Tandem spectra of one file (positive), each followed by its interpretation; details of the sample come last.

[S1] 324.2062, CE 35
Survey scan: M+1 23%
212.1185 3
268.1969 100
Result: Ion formula probably C20H26N3O+. This scan alone may not settle the call. Some main peaks are unassigned, so the spectrum may be mixed. It comes off at 7.7 min.

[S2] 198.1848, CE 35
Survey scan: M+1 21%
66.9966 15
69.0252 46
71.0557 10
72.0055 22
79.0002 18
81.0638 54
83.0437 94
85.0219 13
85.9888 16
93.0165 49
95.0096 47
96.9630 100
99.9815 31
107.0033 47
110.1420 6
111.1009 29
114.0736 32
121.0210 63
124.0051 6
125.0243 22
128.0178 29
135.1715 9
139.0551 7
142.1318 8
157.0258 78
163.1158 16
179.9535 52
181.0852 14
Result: Ion formula probably C12H24NO+. Some main peaks are unassigned, so the spectrum may be mixed. It comes off at 7.7 min.

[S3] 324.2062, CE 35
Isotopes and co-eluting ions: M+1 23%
212.1428 4 C15H18N+ (C5H8N2O lost)
213.1501 2
268.1581 100 C17H20N2O+•
269.1941 99
283.7457 1
306.9623 2
Result: Ion formula probably C20H26N3O+. This scan alone may not settle the call. It comes off at 7.7 min.

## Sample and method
Listed for the study as a whole: Petroselinum crispum, blank sample
Acquired on: LTQ-FT (Thermo Fisher Scientific)
This injection: organism: Petroselinum crispum; cultivar: Paramount; tissue: root
Project: LC-MS analysis of parsley
